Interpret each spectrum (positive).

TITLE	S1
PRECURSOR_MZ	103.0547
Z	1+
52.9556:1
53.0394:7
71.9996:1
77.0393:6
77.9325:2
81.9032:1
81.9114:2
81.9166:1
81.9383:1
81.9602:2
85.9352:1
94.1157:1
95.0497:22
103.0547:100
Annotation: Composition C8H7+; not identified further. This scan alone may not settle the call. RT 420 s.

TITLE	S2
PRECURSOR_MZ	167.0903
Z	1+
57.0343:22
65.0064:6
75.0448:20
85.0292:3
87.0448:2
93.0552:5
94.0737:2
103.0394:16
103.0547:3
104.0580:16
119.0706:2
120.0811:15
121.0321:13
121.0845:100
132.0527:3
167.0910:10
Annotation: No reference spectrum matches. Formula: undetermined. Mass differences fit CH2O2 to 121.0845. Fragments with one fitting formula: 93.0552 C3H9O3+. RT 431 s.

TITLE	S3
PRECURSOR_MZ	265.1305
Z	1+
58.9328:1
68.0503:2 [C4H6N+ loss of C8H11N3O3]
70.0659:18 [C4H8N+ loss of C8H9N3O3]
77.9569:1
78.0048:1
78.0132:1
78.0364:1
80.0505:1
82.0659:5 [C5H8N+ loss of C7H9N3O3]
83.0611:2 [C4H7N2+ loss of C8H10N2O3]
84.0814:22 [C5H10N+ loss of C7H7N3O3]
89.0309:1
93.0447:1
95.0609:24 [C5H7N2+ loss of C7H10N2O3]
97.0765:2 [C5H9N2+ loss of C7H8N2O3]
100.0760:1
103.1324:1
107.0609:2 [C6H7N2+ loss of C6H10N2O3]
109.0641:2 [C7H9O+ loss of C5H8N4O2]
110.0608:7 [C6H8NO+ loss of C6H9N3O2]
110.0718:36 [C5H8N3+ loss of C7H9NO3]
112.0761:6
122.0718:2 [C6H8N3+ loss of C6H9NO3]
124.0872:19 [C6H10N3+ loss of C6H7NO3]
128.0711:7 [C6H10NO2+ loss of C6H7N3O]
136.0501:1 [C6H6N3O+ loss of C6H11NO2]
138.0658:3 [C6H8N3O+ loss of C6H9NO2]
168.0770:13 [C7H10N3O2+ loss of C5H7NO]
193.1450:2 [C10H17N4+ loss of C2O3]
203.1299:2 [C11H15N4+ loss of CH2O3]
219.1242:2 [C11H15N4O+ loss of CH2O2]
221.1399:26
247.1386:2
265.1293:100 [precursor]
Annotation: Best ion formula, uncertain: C12H17N4O3+. RT 398 s.

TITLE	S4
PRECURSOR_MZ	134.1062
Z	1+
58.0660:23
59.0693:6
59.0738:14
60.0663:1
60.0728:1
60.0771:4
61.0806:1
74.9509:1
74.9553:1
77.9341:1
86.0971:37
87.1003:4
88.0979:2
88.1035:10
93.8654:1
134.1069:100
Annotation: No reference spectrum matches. Formula: undetermined. Mass differences fit C2H5NO2 to 59.0738. Fragments with one fitting formula: 86.0971 C5H12N+. Often a marker: 86.0971 (leucine or isoleucine immonium); isomers are possible. RT 457 s.

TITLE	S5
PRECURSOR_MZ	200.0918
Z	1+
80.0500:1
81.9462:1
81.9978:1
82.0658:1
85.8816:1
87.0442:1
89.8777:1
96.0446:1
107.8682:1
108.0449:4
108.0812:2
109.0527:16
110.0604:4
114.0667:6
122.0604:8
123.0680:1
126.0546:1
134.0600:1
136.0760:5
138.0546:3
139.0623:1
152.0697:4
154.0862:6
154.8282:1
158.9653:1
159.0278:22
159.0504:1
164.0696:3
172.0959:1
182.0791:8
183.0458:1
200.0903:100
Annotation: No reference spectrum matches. Formula: undetermined. Mass differences fit CH2O2 to 154.0862, CH2O2 + H2O to 136.0760. Fragments with one fitting formula: 154.0862 C8H12NO2+, 136.0760 C8H10NO+, 122.0604 C7H8NO+, 110.0604 C6H8NO+, 108.0812 C7H10N+, 108.0449 C6H6NO+, 87.0442 C4H7O2+, 82.0658 C5H8N+. Often a marker: 136.0760 (tyrosine immonium); isomers are possible. RT 431 s.

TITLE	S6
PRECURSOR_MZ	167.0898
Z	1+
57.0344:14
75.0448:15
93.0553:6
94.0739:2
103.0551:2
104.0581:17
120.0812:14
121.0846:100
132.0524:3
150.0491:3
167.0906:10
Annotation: Composition C9H12NO2+; not identified further. The selected precursor is its M+1 isotope peak. RT 409 s.

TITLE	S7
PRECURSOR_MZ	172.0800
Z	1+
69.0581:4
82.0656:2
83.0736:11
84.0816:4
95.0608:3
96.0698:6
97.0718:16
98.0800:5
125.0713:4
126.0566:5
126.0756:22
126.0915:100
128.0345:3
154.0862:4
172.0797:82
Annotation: Composition C7H11N2O3+; not identified further. The selected precursor is its M+1 isotope peak. The spectrum may be mixed. RT 382 s.

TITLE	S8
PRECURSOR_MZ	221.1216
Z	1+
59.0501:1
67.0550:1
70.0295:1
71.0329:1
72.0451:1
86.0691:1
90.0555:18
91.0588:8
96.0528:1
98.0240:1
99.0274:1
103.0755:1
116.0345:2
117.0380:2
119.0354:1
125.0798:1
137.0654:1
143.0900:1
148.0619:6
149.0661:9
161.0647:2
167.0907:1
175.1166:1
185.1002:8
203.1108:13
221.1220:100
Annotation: Composition C9H18NO5+; not identified further. The selected precursor is its M+1 isotope peak. RT 379 s.

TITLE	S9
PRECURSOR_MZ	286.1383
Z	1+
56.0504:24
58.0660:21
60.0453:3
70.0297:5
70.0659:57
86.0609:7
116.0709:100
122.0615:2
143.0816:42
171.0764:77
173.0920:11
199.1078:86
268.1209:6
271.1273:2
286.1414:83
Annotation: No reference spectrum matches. Formula: undetermined. Fragments with one fitting formula: 173.0920 C7H13N2O3+, 171.0764 C7H11N2O3+, 143.0816 C6H11N2O2+, 116.0709 C5H10NO2+. RT 427 s.

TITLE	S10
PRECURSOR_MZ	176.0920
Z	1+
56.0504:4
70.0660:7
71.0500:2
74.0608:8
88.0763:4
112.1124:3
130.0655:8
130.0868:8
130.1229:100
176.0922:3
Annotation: Composition C7H14NO4+; not identified further. Some main peaks are unassigned, so the spectrum may be mixed. The spectrum may be mixed. RT 386 s.

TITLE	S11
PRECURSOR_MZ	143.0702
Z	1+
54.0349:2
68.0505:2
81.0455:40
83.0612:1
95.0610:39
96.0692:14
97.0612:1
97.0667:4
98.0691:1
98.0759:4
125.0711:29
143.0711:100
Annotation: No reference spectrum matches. Formula: undetermined. Fragments with one fitting formula: 95.0610 C5H7N2+, 81.0455 C4H5N2+. The spectrum may be mixed. RT 411 s.

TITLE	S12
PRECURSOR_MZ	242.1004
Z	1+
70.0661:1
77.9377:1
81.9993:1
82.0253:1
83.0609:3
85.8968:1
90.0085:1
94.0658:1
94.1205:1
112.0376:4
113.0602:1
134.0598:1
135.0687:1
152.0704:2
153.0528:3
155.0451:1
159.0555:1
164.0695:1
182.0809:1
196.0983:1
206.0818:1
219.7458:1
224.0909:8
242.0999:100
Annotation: C9H17NNaO5+; most likely C9H17NO5 as [M+Na]+. No structure assigned. RT 376 s.

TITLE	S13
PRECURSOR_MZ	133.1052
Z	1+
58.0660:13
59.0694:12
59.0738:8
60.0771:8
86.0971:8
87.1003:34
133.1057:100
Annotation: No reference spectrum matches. Formula: undetermined. Mass differences fit CH2O2 to 87.1003. RT 452 s.

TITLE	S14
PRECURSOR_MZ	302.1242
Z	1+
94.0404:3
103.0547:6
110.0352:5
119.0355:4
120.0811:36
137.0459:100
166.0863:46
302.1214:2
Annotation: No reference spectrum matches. Formula: undetermined. Fragments with one fitting formula: 137.0459 C5H5N4O+, 120.0811 C8H10N+, 110.0352 C4H4N3O+, 103.0547 C8H7+. Often a marker: 120.0811 (phenylalanine immonium); isomers are possible. RT 425 s.

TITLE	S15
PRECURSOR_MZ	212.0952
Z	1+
58.0660:4 [C3H8N+ loss of C4H10O4S]
59.0500:1 [C3H7O+ loss of C4H11NO3S]
70.0659:1 [C4H8N+ loss of C3H10O4S]
72.0815:4 [C4H10N+ loss of C3H8O4S]
87.0446:1 [C4H7O2+ loss of C3H11NO2S]
88.0764:1 [C4H10NO+ loss of C3H8O3S]
90.0919:3 [C4H12NO+ loss of C3H6O3S]
95.0609:1
96.0687:1
110.0716:2
123.0114:3 [C3H7O3S+ loss of C4H11NO]
126.0554:1 [C6H8NO2+ loss of CH10O2S]
150.1025:1
156.0770:1
166.0983:1
168.0689:1 [C5H14NO3S+ loss of C2H4O]
171.0767:3
176.0709:1
194.0798:2
212.0950:100 [precursor]
Annotation: Best ion formula, uncertain: C7H18NO4S+. Class: Organic sulfonic acids and derivatives. RT 404 s.
Candidates for C7H17NO4S [M+H]+, with the chance of each: C[N+](C)(CCO)CCCS(=O)(=O)[O-] (0.30) | other (0.70)

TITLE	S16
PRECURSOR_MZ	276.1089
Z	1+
56.0504:3
69.0343:5 [C4H5O+]
70.0660:2
80.0502:2
81.0342:4 [C5H5O+ loss of C6H13NO6]
84.0451:14 [C4H6NO+ loss of C7H12O6]
96.0449:22 [C5H6NO+ loss of C6H12O6]
97.0290:4 [C5H5O2+ loss of C6H13NO5]
98.0606:7 [C5H8NO+ loss of C6H10O6]
109.0287:4
126.0551:30 [C6H8NO2+ loss of C5H10O5]
138.0550:100 [C7H8NO2+ loss of C4H10O5]
144.0656:21 [C6H10NO3+ loss of C5H8O4]
168.0656:37 [C8H10NO3+ loss of C3H8O4]
186.0761:33 [C8H12NO4+ loss of C3H6O3]
276.1081:21 [precursor]
Annotation: [M+H-H2O]+ of C11H19NO8; probably N-Acetylmuramic Acid, CC(=O)NC1C(O)OC(CO)C(O)C1OC(C)C(=O)O or a near isomer. Class: Organooxygen compounds. RT 457 s.
Candidates, with the chance of each: N-Acetylmuramic Acid, CC(=O)NC1C(O)OC(CO)C(O)C1OC(C)C(=O)O as [M+H-H2O]+ (0.41) | CC(O)=NC1C2OCC(O2)C(O)C1OC(C)C(=O)O as [M+H]+ (0.13) | other (0.46)

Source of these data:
Species: Homo sapiens
Instrument: Thermo Q Exactive HF hybrid Orbitrap
Study design: Global polar stool metabolomics in children at high risk of peanut allergy, comparing those who developed peanut allergy with those who stayed tolerant. Stool was sampled in infancy and again in mid-childhood from the same children.
Clinical group: peanut allergic
Material: feces
Run details: chromatography: HILIC; SeQuant ZIC-pHILIC (150 x 2.1 mm,5um); allergic infant: Allergic 8 yrs
Dataset: Stool global metabolite levels in peanut allergy (Part 2)
